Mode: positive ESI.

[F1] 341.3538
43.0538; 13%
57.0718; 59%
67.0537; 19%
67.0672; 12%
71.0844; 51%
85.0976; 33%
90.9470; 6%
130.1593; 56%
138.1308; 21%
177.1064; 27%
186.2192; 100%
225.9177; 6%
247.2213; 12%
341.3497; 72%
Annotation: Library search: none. Formula: undetermined. Small ions: 130.1593 C8H20N+, 67.0537 C5H7+, 43.0538 C3H7+. Eluted at 200 s.

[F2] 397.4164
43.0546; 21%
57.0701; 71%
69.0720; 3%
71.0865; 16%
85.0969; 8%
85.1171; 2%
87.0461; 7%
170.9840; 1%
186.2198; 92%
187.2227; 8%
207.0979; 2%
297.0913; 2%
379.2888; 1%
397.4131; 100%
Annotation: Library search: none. Formula: undetermined. Small ions: 57.0701 C4H9+, 43.0546 C3H7+. Eluted at 259 s.

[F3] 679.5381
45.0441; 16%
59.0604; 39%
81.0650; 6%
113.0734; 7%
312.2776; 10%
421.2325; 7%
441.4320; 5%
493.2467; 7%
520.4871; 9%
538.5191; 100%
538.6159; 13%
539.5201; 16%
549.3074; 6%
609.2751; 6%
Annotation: Tentatively the lipid PE-Cer 34:0;O3 (C36H75N2O7P, [M+H]+). Confidence 0.58. Eluted at 270 s.
Peak assignments: 538.5191 = C34H68NO3+; 59.0604 = C2H7N2+

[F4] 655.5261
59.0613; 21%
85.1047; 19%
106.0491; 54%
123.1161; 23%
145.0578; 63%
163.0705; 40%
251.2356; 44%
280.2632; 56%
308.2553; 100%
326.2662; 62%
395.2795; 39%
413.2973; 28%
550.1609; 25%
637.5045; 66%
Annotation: Ion formula C37H71N2O7+; adduct and structure open. Eluted at 307 s.

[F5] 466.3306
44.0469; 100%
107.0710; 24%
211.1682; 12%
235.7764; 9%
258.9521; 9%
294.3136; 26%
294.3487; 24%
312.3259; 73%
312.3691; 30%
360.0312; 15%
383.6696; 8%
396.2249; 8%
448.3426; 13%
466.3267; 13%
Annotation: Ion formula probably C23H49NO6P+. A better scan would help confirm this. Eluted at 169 s.

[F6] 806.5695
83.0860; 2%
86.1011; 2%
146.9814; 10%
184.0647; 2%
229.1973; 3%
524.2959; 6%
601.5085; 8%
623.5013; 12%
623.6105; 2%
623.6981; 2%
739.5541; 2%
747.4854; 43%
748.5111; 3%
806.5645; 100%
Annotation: Ion formula probably C46H81NO8P+. Eluted at 313 s.

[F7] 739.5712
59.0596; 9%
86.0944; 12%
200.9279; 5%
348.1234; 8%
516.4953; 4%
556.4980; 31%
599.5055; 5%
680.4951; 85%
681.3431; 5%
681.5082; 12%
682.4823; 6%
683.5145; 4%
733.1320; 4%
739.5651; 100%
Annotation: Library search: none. Formula: undetermined. Neutral losses: C3H9N to 680.4951. Small ions: 59.0596 C2H7N2+. Eluted at 312 s.

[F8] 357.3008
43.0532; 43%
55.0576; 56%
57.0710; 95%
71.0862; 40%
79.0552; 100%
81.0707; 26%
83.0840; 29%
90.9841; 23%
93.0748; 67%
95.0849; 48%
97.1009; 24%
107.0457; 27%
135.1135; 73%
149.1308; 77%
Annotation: Ion formula C21H41O4+; adduct and structure open. Some main peaks are unassigned, so the spectrum may be mixed. Eluted at 176 s.

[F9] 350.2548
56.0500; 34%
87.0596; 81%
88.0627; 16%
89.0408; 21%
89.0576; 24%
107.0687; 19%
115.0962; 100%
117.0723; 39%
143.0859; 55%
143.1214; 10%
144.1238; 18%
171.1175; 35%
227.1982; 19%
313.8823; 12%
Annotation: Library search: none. Formula: undetermined. Small ions: 144.1238 C5H14N5+, 143.0859 C11H11+, 56.0500 C3H6N+. Eluted at 247 s.

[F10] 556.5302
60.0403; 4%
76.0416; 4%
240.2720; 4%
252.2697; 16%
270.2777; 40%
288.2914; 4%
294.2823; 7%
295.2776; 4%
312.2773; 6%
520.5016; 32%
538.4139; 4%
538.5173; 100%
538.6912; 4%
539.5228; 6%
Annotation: C34H70NO4+; most likely C34H69NO4 as [M+H]+. No structure assigned. A better scan would help confirm this. Confidence 0.86. Eluted at 313 s.
Peak assignments: 538.5173 = C34H68NO3+ loss of H2O; 270.2777 = C17H36NO+

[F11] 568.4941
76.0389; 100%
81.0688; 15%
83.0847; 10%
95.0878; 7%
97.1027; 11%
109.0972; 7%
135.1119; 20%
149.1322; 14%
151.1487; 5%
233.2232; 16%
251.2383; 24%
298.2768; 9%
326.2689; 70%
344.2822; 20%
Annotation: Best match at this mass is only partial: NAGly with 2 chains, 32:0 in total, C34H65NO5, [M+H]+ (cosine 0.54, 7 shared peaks). Tentative formulas, best first: C34H66NO5+ (score 0.42, explains 35%). Small ions: 149.1322 C11H17+, 135.1119 C5H15N2O2+, 83.0847 C6H11+, 76.0389 C2H6NO2+. Eluted at 328 s.

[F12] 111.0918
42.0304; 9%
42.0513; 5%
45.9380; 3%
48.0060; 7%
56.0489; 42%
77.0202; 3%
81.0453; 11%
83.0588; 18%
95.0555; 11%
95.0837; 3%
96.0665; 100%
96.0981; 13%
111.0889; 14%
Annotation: Ion formula C6H11N2+; adduct and structure open. Some main peaks are unassigned, so the spectrum may be mixed. Eluted at 273 s.

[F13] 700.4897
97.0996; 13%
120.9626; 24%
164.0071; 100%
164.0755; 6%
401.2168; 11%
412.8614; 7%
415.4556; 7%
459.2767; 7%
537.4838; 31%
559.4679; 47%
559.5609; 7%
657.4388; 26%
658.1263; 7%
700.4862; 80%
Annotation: C36H72NNaO8P+; most likely C36H72NO8P as [M+Na]+. No structure assigned. Likely class: Glycerophospholipids. Confidence 0.89. Eluted at 319 s.
Peak assignments: 700.4862 = precursor; 559.4679 = C34H64NaO4+; 537.4838 = C32H66NaO4+; 164.0071 = C2H8NNaO4P+

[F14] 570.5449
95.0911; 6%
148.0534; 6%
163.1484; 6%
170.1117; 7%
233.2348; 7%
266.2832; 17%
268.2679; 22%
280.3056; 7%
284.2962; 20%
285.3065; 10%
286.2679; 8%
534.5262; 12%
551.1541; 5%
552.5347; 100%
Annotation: C35H72NO4+; most likely C35H71NO4 as [M+H]+. No structure assigned. Likely class: Sphingolipids. Confidence 0.82. Eluted at 337 s.
Peak assignments: 552.5347 = C35H70NO3+ loss of H2O; 266.2832 = C18H36N+; 163.1484 = C12H19+

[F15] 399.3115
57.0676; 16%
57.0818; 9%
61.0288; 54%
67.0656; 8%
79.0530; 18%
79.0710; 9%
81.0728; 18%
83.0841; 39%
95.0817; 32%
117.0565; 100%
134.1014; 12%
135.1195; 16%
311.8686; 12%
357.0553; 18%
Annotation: Ion formula C23H43O5+; adduct and structure open. This ion alone may not settle the call. Some main peaks are unassigned, so the spectrum may be mixed. Eluted at 193 s.

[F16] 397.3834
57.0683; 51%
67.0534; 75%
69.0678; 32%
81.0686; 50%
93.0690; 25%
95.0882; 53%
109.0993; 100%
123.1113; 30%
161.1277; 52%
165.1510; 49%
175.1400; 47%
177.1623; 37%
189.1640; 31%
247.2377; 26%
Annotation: Ion formula C29H49+; adduct and structure open. Some main peaks are unassigned, so the spectrum may be mixed. Eluted at 247 s.

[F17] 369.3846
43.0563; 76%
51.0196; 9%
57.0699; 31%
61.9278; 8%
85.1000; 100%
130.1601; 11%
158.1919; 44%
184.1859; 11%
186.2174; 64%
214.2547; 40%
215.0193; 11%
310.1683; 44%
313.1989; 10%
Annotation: Ion formula C23H49N2O+; adduct and structure open. Eluted at 228 s.

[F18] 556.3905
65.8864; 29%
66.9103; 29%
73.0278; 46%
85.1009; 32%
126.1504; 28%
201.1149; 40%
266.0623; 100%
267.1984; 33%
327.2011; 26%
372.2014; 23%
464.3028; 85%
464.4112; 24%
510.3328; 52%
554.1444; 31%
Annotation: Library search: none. Formula: undetermined. Small ions: 85.1009 C6H13+, 73.0278 C3H5O2+. Eluted at 206 s.

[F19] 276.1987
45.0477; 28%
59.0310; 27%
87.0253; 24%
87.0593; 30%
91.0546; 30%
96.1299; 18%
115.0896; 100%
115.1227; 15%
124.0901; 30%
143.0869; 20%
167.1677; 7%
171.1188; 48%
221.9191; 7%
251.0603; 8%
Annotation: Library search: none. Formula: undetermined. Eluted at 256 s.

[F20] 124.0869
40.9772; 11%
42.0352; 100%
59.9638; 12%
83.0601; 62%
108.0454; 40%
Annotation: Ion formula C6H10N3+; adduct and structure open. Eluted at 327 s.

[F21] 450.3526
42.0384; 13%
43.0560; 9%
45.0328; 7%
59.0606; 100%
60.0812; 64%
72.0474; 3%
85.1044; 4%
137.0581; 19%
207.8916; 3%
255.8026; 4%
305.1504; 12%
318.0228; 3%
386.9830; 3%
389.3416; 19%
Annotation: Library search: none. Formula: undetermined. Small ions: 60.0812 C3H10N+, 59.0606 C2H7N2+, 45.0328 C2H5O+. Eluted at 207 s.

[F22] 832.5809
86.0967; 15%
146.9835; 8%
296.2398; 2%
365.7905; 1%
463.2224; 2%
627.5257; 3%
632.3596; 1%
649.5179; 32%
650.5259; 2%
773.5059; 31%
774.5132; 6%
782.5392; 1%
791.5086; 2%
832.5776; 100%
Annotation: Tentatively the lipid PC 38:4 (C46H84NO8P, [M+Na]+). A better scan would help confirm this. Confidence 0.68. Eluted at 342 s.
Peak assignments: 832.5776 = precursor; 774.5132 = C43H76NaO8P+•; 773.5059 = C43H75NaO8P+ loss of C3H9N; 463.2224 = C23H37NaO6P+; 146.9835 = C4H4O4P+; 86.0967 = C5H12N+

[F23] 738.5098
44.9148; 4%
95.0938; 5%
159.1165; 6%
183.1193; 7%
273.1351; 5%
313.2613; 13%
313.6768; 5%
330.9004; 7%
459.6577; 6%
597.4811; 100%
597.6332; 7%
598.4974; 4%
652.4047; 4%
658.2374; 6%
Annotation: Ion formula probably C41H73NO8P+. Confidence 0.59. Eluted at 291 s.
Peak assignments: 598.4974 = C35H69NO4P+; 159.1165 = C12H15+

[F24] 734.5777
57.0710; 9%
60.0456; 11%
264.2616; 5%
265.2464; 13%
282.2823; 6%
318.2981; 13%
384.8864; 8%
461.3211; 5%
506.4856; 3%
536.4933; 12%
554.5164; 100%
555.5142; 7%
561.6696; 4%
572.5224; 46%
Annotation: Ion formula C40H80NO10+; adduct and structure open. Eluted at 283 s.

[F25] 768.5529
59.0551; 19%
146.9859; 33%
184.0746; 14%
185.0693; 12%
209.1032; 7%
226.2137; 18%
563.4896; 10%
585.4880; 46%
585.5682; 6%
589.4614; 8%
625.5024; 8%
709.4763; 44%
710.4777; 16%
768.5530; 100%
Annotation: C41H80NNaO8P+; most likely C41H80NO8P as [M+Na]+. No structure assigned. Confidence 0.74. Eluted at 321 s.
Peak assignments: 768.5530 = precursor; 709.4763 = C38H71NaO8P+ loss of C3H9N; 585.4880 = C38H65O4+; 184.0746 = C12H10NO+

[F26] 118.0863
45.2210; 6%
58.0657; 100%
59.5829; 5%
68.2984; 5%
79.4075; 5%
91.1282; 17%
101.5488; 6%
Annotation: Ion formula C5H12NO2+; adduct and structure open. A better scan would help confirm this. Confidence 0.98. Eluted at 253 s.
Peak assignments: 58.0657 = C3H8N+ loss of C2H4O2

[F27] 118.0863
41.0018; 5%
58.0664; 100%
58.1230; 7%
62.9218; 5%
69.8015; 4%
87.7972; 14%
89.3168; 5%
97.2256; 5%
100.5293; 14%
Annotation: Ion formula C5H12NO2+; adduct and structure open. Eluted at 198 s.

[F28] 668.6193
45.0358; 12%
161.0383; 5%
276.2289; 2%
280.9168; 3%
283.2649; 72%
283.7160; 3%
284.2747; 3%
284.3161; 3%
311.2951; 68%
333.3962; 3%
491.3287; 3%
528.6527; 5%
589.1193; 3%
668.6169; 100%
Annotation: Ion formula probably C41H82NO5+. Eluted at 349 s.

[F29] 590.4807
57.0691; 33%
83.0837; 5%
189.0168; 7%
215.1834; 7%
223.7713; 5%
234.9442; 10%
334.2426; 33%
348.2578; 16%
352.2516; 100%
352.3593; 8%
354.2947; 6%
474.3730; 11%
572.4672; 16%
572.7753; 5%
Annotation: C33H68NO5S+; most likely C33H67NO5S as [M+H]+. No structure assigned. A better scan would help confirm this. Confidence 0.83. Eluted at 258 s.
Candidates for C33H67NO5S [M+H]+, with the chance of each: 0.30 2-(hexadecanoylamino)-3-hydroxyheptadecane-1-sulfonic acid, CCCCCCCCCCCCCCCC(=O)NC(CS(=O)(=O)O)C(O)CCCCCCCCCCCCCC; 0.03 CC(C)CCCCCCCCCCCCC(=O)NC(CS(=O)(=O)O)C(O)CCCCCCCCCCCC(C)C (in silico); 0.67 not listed
Peak assignments: 572.4672 = C33H66NO4S+ loss of H2O; 352.2516 = C17H38NO4S+; 57.0691 = C4H9+

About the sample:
Organism: Mus musculus
Study design: Stool and cecal contents from mice were compared across groups: germ free controls, mice humanized with microbiota from an alcoholic cirrhosis donor, and those also treated with Lactobacillus rhamnosus GG. The study asks how alcohol-associated microbiota and LGG affect gut metabolism.
Method: Q-TOF positive mode, MS/MS, CSH column
Title: Metabolomics Workbench ST000321 - GNPS - Effects of LGG on current drinkers gut metabolism
Keywords: Metabolomics Workbench, ST000321, Metabolomics
